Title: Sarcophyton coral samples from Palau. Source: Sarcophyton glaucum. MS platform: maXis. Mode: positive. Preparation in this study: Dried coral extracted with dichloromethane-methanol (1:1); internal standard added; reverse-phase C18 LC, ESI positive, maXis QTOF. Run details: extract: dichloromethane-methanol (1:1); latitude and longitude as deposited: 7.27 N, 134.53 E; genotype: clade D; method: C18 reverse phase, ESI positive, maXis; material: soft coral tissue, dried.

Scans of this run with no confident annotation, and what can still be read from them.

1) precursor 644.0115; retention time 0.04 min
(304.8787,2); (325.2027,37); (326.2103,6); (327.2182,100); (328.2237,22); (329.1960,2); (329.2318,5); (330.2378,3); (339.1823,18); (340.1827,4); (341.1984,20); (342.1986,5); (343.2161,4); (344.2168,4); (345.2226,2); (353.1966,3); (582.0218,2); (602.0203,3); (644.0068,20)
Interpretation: Likely inorganic or metal-containing ion. A better scan would help confirm this. (p = 0.78)

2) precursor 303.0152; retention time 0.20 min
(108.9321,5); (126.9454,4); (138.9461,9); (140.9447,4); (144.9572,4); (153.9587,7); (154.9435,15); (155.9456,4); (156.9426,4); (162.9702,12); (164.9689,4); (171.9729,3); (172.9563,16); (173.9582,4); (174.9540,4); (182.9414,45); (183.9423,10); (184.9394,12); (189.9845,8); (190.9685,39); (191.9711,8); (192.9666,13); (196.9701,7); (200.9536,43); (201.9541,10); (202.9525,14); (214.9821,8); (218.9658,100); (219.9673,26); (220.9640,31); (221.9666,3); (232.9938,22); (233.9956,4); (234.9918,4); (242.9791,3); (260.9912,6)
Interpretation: Likely inorganic or metal-containing ion. (p = 0.80)

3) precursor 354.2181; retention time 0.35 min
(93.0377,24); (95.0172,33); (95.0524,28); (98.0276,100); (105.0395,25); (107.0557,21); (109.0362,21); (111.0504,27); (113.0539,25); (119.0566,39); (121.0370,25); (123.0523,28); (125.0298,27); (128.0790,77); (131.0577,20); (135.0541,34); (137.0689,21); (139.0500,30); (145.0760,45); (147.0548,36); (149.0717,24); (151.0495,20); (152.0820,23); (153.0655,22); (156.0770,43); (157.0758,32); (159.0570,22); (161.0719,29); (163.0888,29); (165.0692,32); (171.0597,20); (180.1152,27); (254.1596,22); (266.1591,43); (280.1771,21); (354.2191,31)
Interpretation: Low-mass fragments fit 156.0770 C6H10N3O2+, 153.0655 C7H9N2O2+, 152.0820 C7H10N3O+, 139.0500 C6H7N2O2+.

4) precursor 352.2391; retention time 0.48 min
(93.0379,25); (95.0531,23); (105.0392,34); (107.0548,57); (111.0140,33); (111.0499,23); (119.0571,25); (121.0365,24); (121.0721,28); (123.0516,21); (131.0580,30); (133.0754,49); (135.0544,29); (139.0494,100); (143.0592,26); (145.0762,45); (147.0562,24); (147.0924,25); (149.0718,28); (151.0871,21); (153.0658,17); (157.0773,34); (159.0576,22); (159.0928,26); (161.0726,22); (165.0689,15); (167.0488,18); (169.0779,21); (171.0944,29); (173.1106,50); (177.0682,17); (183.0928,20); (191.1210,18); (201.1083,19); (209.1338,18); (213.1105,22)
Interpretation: Low-mass fragments fit 151.0871 C8H11N2O+.

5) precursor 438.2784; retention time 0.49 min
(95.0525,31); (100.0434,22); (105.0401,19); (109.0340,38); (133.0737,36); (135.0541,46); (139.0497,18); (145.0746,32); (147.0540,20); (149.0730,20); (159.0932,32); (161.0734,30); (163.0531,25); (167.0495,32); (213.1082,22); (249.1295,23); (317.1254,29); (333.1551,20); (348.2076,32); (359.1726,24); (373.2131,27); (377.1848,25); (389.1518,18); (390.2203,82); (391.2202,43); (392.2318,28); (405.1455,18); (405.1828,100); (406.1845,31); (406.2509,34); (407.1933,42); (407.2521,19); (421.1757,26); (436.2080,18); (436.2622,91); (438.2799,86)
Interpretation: Mass differences fit CH4O to 406.2509. Low-mass fragments fit 139.0497 C6H7N2O2+.

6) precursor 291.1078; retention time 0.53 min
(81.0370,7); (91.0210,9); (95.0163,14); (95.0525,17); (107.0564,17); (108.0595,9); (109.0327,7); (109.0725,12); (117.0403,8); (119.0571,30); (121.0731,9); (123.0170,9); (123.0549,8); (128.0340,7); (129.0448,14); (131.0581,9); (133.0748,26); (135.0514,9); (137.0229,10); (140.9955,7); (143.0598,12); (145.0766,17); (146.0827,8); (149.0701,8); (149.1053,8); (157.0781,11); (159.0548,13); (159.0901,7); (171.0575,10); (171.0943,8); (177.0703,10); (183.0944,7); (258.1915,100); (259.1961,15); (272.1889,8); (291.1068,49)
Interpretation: Low-mass fragments fit 129.0448 C8H5N2+, 128.0340 C5H6NO3+.

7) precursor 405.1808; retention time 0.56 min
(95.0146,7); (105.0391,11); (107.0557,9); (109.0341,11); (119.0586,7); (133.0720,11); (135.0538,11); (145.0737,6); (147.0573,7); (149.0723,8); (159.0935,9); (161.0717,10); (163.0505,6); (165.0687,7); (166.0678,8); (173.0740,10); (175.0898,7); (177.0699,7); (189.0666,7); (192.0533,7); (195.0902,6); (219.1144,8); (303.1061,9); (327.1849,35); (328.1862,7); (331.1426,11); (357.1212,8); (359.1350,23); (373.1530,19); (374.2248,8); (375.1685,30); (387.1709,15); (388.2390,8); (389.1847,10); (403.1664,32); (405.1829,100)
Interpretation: Ion formula probably C24H25N2O4+. A better scan would help confirm this.

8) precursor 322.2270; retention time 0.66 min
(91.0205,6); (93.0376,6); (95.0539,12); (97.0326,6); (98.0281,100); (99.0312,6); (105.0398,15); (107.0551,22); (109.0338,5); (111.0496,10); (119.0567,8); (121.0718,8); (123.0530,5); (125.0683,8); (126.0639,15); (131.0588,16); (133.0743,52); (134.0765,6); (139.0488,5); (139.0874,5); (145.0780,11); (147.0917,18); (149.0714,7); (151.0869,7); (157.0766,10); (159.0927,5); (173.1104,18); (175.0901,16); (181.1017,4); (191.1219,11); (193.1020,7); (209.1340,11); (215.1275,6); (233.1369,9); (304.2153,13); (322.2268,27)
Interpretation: Mass differences fit H2O to 304.2153.

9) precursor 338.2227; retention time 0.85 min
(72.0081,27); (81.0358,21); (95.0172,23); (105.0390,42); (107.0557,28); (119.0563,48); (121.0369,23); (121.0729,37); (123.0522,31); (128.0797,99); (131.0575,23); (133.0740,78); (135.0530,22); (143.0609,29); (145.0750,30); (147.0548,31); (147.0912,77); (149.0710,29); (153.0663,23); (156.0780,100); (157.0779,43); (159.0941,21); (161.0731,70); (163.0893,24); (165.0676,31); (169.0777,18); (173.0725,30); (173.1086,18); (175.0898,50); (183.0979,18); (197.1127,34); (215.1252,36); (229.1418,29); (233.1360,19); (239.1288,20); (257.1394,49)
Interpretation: Low-mass fragments fit 72.0081 C2H2NO2+.

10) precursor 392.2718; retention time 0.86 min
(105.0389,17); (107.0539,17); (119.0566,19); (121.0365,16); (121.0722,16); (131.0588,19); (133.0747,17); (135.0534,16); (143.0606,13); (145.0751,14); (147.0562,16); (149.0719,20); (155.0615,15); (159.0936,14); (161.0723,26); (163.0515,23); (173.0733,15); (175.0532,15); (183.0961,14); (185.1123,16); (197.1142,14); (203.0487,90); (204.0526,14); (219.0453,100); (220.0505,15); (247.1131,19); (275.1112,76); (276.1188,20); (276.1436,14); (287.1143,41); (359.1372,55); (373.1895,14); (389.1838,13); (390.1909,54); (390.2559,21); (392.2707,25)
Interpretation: Not annotated.

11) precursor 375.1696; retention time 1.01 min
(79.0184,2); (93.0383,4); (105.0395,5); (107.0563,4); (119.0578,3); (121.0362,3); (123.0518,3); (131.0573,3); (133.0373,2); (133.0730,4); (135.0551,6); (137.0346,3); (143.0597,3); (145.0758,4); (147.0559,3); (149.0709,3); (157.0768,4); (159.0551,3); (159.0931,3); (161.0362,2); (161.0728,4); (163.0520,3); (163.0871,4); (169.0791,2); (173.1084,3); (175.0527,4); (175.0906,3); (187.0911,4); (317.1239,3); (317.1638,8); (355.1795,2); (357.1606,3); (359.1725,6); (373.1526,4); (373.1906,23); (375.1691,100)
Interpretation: Low-mass fragments fit 79.0184 C5H3O+.

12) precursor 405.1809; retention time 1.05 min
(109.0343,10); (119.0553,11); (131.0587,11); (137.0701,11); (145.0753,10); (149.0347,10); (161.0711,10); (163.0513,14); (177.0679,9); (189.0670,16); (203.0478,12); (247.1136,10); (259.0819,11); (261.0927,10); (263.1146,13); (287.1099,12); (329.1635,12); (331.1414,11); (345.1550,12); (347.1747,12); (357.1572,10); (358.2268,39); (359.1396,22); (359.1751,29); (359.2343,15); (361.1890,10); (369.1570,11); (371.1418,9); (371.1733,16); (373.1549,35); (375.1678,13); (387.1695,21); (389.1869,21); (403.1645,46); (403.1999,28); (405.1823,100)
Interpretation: Ion formula probably C24H25N2O4+. A better scan would help confirm this.

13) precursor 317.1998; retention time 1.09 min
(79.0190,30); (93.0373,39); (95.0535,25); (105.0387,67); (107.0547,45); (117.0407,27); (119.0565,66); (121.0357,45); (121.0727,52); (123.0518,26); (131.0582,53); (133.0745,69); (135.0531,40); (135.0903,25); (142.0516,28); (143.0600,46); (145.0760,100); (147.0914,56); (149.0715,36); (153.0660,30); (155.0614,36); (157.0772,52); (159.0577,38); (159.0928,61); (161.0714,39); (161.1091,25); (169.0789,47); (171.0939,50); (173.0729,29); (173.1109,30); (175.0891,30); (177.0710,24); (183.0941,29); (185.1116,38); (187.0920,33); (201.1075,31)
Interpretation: Not annotated.

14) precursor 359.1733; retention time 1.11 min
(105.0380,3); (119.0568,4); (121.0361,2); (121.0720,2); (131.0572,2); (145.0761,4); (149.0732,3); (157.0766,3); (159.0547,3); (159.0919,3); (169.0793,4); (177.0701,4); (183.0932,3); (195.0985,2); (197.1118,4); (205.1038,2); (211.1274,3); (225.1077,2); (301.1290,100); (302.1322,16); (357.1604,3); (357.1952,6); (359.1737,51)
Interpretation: Likely metal adduct ion. (p = 0.56)

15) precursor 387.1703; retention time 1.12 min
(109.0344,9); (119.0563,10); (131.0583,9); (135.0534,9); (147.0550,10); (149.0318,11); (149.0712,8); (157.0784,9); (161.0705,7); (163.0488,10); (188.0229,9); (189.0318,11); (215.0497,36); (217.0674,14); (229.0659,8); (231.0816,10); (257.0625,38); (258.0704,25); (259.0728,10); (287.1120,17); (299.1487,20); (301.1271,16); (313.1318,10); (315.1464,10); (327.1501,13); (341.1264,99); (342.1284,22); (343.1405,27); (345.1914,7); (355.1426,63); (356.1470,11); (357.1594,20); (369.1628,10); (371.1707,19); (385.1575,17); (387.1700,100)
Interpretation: Mass differences fit CH2O to 357.1594, CH4O to 355.1426.

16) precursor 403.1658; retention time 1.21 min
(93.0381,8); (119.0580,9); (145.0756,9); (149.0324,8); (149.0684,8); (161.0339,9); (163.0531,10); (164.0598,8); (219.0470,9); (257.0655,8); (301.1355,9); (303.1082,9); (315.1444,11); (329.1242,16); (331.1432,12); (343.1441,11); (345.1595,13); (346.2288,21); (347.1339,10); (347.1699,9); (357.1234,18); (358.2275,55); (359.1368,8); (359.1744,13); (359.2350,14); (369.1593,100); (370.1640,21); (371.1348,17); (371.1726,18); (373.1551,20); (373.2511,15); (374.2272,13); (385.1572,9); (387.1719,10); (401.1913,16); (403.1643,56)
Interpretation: Mass differences fit CH2O to 373.1551, CO2 to 359.1744, C2H6O to 357.1234, C2H4O2 to 343.1441.
